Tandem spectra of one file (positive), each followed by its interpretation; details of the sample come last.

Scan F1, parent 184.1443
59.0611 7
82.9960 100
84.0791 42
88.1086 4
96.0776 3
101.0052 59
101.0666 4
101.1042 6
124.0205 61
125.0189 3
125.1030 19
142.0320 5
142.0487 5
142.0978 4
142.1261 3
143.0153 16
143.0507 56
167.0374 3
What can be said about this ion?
Small ions: 59.0611 C2H7N2+. Elutes at 12 s.

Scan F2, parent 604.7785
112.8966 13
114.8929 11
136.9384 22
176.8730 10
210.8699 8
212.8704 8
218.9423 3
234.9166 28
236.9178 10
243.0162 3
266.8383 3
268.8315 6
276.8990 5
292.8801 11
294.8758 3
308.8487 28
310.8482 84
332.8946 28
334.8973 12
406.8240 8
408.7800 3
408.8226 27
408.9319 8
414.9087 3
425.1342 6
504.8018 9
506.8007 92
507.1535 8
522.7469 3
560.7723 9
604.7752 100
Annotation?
Reads as inorganic or metal-containing ion. Elutes at 26 s.

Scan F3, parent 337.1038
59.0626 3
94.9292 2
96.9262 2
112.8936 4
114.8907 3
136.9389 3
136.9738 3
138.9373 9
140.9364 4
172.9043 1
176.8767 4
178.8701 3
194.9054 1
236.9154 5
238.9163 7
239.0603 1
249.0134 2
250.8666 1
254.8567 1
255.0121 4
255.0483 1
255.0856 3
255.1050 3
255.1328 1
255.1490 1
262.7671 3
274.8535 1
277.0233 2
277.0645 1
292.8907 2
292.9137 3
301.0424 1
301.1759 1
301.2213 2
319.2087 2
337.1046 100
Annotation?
Tentative composition C18H18NaO5+. This ion alone may not settle the call. Elutes at 28 s.

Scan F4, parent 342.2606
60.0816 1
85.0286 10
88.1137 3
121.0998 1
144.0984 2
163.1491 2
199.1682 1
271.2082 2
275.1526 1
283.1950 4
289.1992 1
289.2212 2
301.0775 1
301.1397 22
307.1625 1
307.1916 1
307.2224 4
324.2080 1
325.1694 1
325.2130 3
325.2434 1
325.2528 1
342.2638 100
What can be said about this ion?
Losses from the precursor: H2O + NH3 to 307.2224. Small ions: 85.0286 C4H5O2+. Often a marker: 85.0286 (the acylcarnitine marker); isomers are possible. Elutes at 35 s.

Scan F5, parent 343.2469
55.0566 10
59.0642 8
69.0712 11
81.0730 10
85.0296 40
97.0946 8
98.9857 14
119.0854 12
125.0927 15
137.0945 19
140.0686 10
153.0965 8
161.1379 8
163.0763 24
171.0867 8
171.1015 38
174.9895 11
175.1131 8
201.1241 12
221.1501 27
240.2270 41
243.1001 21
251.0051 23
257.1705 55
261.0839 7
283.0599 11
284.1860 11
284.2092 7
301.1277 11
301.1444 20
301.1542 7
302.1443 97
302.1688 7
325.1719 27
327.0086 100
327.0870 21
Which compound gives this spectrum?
Small ions: 119.0854 C9H11+. Elutes at 35 s.

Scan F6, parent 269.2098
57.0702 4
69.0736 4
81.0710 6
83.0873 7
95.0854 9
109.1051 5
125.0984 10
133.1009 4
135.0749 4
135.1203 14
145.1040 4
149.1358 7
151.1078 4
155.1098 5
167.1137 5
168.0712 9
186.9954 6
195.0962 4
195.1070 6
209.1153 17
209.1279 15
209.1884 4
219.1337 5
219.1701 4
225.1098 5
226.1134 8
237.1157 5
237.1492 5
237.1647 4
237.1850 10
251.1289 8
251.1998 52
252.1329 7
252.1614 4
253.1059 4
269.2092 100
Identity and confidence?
Small ions: 95.0854 C7H11+, 57.0702 C4H9+. Elutes at 46 s.

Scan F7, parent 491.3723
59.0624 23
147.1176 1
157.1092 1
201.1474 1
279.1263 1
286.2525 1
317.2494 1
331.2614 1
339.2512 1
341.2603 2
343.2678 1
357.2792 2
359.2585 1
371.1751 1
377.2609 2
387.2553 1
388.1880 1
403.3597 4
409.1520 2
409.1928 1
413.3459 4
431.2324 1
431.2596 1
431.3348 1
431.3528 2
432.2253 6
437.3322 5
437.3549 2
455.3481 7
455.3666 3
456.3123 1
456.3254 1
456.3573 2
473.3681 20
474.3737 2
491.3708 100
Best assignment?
Tentative composition C30H51O5+. Elutes at 60 s.

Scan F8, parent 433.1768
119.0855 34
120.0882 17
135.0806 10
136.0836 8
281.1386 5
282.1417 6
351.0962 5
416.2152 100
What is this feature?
Small ions: 135.0806 C9H11O+, 119.0855 C9H11+. Elutes at 62 s.

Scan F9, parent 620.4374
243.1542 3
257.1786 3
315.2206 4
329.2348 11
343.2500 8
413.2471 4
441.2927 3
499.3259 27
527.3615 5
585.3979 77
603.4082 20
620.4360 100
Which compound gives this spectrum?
Tentative composition C32H62NO10+. The call may need more than this one scan. Elutes at 65 s.
Assigned peaks: m/z 620.4360 precursor; m/z 603.4082 C32H59O10+ (loss of NH3); m/z 585.3979 C32H57O9+ (loss of H2O + NH3); m/z 329.2348 C21H31NO2+•
Structure candidates for C32H58O10 [M+NH4]+, most likely first: Igepal CA, CC(C)(C)CC(C)(C)c1ccc(OCCOCCOCCOCCOCCOCCOCCOCCOCCO)cc1: 0.31; CCCCCCCCc1ccc(OCCOCCOCCOCCOCCOCCOCCOCCOCCO)cc1: 0.07; not listed: 0.62

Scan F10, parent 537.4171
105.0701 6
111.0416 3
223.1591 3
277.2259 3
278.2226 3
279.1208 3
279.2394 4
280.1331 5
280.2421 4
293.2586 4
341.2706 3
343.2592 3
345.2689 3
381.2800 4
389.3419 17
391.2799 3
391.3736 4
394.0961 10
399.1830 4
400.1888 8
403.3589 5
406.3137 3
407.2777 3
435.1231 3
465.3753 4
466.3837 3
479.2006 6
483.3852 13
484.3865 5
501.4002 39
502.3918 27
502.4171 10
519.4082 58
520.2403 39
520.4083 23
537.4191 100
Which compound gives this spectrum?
Losses from the precursor: 3 H2O to 483.3852. Small ions: 105.0701 C8H9+. Elutes at 73 s.

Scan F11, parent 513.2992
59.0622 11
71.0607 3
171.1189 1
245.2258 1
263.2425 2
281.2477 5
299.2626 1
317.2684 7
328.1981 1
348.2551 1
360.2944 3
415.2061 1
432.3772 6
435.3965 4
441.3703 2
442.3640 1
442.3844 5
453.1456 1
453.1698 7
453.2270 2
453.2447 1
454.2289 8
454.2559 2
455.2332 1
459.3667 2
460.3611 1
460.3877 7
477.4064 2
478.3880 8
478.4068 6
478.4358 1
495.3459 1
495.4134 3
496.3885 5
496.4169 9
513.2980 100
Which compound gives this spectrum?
Small ions: 71.0607 C3H7N2+. Elutes at 77 s.

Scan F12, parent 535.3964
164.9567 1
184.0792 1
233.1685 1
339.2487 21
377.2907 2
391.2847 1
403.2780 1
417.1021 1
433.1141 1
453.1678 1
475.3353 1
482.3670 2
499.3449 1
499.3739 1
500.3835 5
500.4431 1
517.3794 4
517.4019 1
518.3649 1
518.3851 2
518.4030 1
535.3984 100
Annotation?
Formula candidates: C27H55N2O8+ (50% of fragment height). Elutes at 78 s.

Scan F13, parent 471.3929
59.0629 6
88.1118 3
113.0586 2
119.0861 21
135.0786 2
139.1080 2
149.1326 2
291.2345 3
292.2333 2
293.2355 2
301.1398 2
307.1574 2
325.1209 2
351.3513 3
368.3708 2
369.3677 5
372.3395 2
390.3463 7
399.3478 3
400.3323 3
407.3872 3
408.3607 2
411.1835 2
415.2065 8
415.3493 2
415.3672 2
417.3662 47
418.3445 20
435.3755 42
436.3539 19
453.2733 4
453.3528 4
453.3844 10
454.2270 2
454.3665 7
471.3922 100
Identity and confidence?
Losses from the precursor: NH3 to 454.3665, H2O + NH3 to 436.3539. Small ions: 119.0861 C9H11+, 88.1118 C5H14N+. Elutes at 87 s.

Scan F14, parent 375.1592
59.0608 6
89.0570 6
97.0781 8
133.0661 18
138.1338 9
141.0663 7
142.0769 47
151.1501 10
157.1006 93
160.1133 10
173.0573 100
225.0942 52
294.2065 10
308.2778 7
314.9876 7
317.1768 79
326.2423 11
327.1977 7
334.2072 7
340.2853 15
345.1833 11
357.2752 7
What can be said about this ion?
Small ions: 157.1006 C12H13+, 59.0608 C2H7N2+. Elutes at 89 s.

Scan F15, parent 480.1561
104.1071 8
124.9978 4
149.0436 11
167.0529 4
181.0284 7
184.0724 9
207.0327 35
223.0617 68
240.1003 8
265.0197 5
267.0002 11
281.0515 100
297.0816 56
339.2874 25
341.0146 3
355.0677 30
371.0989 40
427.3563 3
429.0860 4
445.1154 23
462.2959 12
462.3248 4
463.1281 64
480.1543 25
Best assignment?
Losses from the precursor: NH3 to 463.1281. Small ions: 104.1071 C5H14NO+. Elutes at 120 s.

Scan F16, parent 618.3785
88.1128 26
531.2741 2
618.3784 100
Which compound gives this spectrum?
Small ions: 88.1128 C5H14N+. Formula candidates: C38H52NO6+ (84% of fragment height). Elutes at 123 s.

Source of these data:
Run type: pooled QC
Method: reversed-phase LC-MS positive mode QTOF
Dataset: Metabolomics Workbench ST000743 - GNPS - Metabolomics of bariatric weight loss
